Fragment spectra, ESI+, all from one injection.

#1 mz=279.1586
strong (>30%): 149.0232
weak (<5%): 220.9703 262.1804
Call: Ion C16H23O4+, likely [M+H]+ of C16H22O4; structure open. Class: Benzene and substituted derivatives. Confidence 0.98. Eluted at 825 s.
Structure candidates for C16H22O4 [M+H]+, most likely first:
- 0.30 Dibutyl phthalate, CCCCOC(=O)c1ccccc1C(=O)OCCCC
- 0.11 Diisobutyl phthalate, CC(C)COC(=O)c1ccccc1C(=O)OCC(C)C
- 0.07 MEHP, CCCCC(CC)COC(=O)c1ccccc1C(=O)O
- 0.05 Octyl hydrogen phthalate, CCCCCCCCOC(=O)c1ccccc1C(=O)O
- 0.47 something else

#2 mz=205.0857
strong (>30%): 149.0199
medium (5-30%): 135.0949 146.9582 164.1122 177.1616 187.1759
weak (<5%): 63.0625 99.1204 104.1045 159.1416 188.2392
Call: Composition C12H13O3+; not identified further. This scan alone may not settle the call. Some main peaks are unassigned, so the spectrum may be mixed. Eluted at 828 s.

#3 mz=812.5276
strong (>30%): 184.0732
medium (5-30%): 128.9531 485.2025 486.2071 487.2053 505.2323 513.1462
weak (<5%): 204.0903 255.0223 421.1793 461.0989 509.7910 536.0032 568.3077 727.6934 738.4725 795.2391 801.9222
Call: Tentative composition C40H79NO13P+. Another ion of the same compound would help confirm this. Confidence 0.68. Eluted at 834 s.

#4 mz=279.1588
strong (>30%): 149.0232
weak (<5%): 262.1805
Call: Ion C16H23O4+, likely [M+H]+ of C16H22O4; structure open. Class: Benzene and substituted derivatives. Confidence 0.77. Eluted at 836 s.
Structure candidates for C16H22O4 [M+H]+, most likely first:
- 0.27 Dibutyl phthalate, CCCCOC(=O)c1ccccc1C(=O)OCCCC
- 0.06 Diisobutyl phthalate, CC(C)COC(=O)c1ccccc1C(=O)OCC(C)C
- 0.06 Octyl hydrogen phthalate, CCCCCCCCOC(=O)c1ccccc1C(=O)O
- 0.61 something else

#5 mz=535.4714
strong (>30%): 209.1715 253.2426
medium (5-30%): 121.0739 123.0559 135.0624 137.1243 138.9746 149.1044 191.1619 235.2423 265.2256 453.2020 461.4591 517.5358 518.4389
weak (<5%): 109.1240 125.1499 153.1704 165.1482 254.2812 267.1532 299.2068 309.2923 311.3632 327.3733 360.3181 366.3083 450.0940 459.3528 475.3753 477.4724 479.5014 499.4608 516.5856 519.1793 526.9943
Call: Composition C34H63O4+; not identified further. This scan alone may not settle the call. Some main peaks are unassigned, so the spectrum may be mixed. Eluted at 837 s.

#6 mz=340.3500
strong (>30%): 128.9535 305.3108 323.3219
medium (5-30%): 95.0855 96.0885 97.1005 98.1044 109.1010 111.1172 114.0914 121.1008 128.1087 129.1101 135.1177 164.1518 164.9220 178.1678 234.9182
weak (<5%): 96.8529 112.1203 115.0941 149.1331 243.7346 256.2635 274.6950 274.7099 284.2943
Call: Small ions: 121.1008 C9H13+, 114.0914 C6H12NO+, 111.1172 C8H15+, 109.1010 C8H13+, 97.1005 C7H13+. No formula scored well. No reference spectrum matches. Eluted at 848 s.

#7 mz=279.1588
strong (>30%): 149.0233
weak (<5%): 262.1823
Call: Tentatively Dibutyl phthalate, CCCCOC(=O)c1ccccc1C(=O)OCCCC or a related isomer (C16H22O4, [M+H]+). Class: Benzene and substituted derivatives. Confidence 0.52. Eluted at 850 s.
Structure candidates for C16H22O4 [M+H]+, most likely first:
- 0.52 Dibutyl phthalate, CCCCOC(=O)c1ccccc1C(=O)OCCCC
- 0.07 Diisobutyl phthalate, CC(C)COC(=O)c1ccccc1C(=O)OCC(C)C
- 0.05 MEHP, CCCCC(CC)COC(=O)c1ccccc1C(=O)O
- 0.36 something else

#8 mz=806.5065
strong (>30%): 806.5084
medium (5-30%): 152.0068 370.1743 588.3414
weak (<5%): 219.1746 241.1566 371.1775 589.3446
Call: Peaks explained: 241.1566 C15H22NaO+, 219.1746 C15H23O+, 152.0068 C3H3N3NaO3+. Tentatively CC(C)Cc1cc(Cn2c(=O)n(Cc3cc(CC(C)C)c(O)c(C(C)(C)C)c3)c(=O)n(Cc3cc(CC(C)C)c(O)c(C(C)(C)C)c3)c2=O)cc(C(C)(C)C)c1O or a related isomer (C48H69N3O6, [M+Na]+). Class: Benzene and substituted derivatives. Confidence 0.51. Eluted at 862 s.
Structure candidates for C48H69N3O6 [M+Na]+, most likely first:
- 0.30 Irganox 3114, CC(C)(C)c1cc(Cn2c(=O)n(Cc3cc(C(C)(C)C)c(O)c(C(C)(C)C)c3)c(=O)n(Cc3cc(C(C)(C)C)c(O)c(C(C)(C)C)c3)c2=O)cc(C(C)(C)C)c1O
- 0.03 CC(C)Cc1cc(Cn2c(=O)n(Cc3cc(CC(C)C)c(O)c(C(C)(C)C)c3)c(=O)n(Cc3cc(CC(C)C)c(O)c(C(C)(C)C)c3)c2=O)cc(C(C)(C)C)c1O
- 0.67 something else

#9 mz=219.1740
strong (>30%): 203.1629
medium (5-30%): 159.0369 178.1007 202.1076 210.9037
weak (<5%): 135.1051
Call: Tentative composition C15H23O+. This scan alone may not settle the call. Some main peaks are unassigned, so the spectrum may be mixed. Eluted at 864 s.

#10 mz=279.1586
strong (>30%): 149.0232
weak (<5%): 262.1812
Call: Ion C16H23O4+, likely [M+H]+ of C16H22O4; structure open. Class: Benzene and substituted derivatives. Confidence 0.77. Eluted at 865 s.
Structure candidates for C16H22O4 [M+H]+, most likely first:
- 0.27 Dibutyl phthalate, CCCCOC(=O)c1ccccc1C(=O)OCCCC
- 0.07 Diisobutyl phthalate, CC(C)COC(=O)c1ccccc1C(=O)OCC(C)C
- 0.06 Octyl hydrogen phthalate, CCCCCCCCOC(=O)c1ccccc1C(=O)O
- 0.60 something else

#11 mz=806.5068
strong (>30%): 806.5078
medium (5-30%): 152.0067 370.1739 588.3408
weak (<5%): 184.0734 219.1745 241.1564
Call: Tentatively CC(C)Cc1cc(Cn2c(=O)n(Cc3cc(CC(C)C)c(O)c(C(C)(C)C)c3)c(=O)n(Cc3cc(CC(C)C)c(O)c(C(C)(C)C)c3)c2=O)cc(C(C)(C)C)c1O or a related isomer (C48H69N3O6, [M+Na]+). Class: Benzene and substituted derivatives. Confidence 0.51. Eluted at 872 s.
Structure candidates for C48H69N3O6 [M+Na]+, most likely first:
- 0.30 Irganox 3114, CC(C)(C)c1cc(Cn2c(=O)n(Cc3cc(C(C)(C)C)c(O)c(C(C)(C)C)c3)c(=O)n(Cc3cc(C(C)(C)C)c(O)c(C(C)(C)C)c3)c2=O)cc(C(C)(C)C)c1O
- 0.03 CC(C)Cc1cc(Cn2c(=O)n(Cc3cc(CC(C)C)c(O)c(C(C)(C)C)c3)c(=O)n(Cc3cc(CC(C)C)c(O)c(C(C)(C)C)c3)c2=O)cc(C(C)(C)C)c1O
- 0.67 something else

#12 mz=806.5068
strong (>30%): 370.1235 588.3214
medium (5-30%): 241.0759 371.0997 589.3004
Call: Ion C48H69N3NaO6+, likely [M+Na]+ of C48H69N3O6; structure open. Class: Benzene and substituted derivatives. This scan alone may not settle the call. Confidence 0.75. Eluted at 872 s.
Structure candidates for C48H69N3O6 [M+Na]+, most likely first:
- 0.30 Irganox 3114, CC(C)(C)c1cc(Cn2c(=O)n(Cc3cc(C(C)(C)C)c(O)c(C(C)(C)C)c3)c(=O)n(Cc3cc(C(C)(C)C)c(O)c(C(C)(C)C)c3)c2=O)cc(C(C)(C)C)c1O
- 0.70 something else

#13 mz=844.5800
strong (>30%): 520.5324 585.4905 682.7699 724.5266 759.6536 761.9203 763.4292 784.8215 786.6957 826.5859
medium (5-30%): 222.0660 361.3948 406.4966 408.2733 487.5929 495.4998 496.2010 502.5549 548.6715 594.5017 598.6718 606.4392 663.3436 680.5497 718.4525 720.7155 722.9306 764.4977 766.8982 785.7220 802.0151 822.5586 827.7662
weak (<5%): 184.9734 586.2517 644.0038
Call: Tentative composition C49H83NO8P+. This scan alone may not settle the call. Eluted at 873 s.

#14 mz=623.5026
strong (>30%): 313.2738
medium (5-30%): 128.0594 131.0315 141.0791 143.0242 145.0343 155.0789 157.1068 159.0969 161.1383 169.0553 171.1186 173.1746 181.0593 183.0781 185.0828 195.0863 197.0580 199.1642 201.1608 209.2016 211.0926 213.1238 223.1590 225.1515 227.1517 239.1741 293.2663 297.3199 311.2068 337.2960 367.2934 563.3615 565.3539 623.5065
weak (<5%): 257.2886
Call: Ion C41H67O4+, likely [M+H-H2O]+ of C41H68O5; structure open. Class: Glycerolipids. This scan alone may not settle the call. Confidence 0.90. Eluted at 880 s.

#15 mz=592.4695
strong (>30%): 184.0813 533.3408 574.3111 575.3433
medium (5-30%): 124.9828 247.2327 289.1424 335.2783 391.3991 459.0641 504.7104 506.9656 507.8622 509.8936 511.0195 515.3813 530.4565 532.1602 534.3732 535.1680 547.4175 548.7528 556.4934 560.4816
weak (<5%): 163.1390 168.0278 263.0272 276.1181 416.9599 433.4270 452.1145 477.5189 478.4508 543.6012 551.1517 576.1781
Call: Composition C32H67NO6P+; not identified further. This scan alone may not settle the call. Some main peaks are unassigned, so the spectrum may be mixed. Eluted at 882 s.

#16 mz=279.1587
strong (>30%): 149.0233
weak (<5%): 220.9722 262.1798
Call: Ion C16H23O4+, likely [M+H]+ of C16H22O4; structure open. Class: Benzene and substituted derivatives. Confidence 0.90. Eluted at 883 s.
Structure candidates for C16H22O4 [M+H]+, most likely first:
- 0.30 Dibutyl phthalate, CCCCOC(=O)c1ccccc1C(=O)OCCCC
- 0.08 Diisobutyl phthalate, CC(C)COC(=O)c1ccccc1C(=O)OCC(C)C
- 0.05 MEHP, CCCCC(CC)COC(=O)c1ccccc1C(=O)O
- 0.05 Octyl hydrogen phthalate, CCCCCCCCOC(=O)c1ccccc1C(=O)O
- 0.52 something else

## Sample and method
MS platform: LTQ Velos ETD
Sample: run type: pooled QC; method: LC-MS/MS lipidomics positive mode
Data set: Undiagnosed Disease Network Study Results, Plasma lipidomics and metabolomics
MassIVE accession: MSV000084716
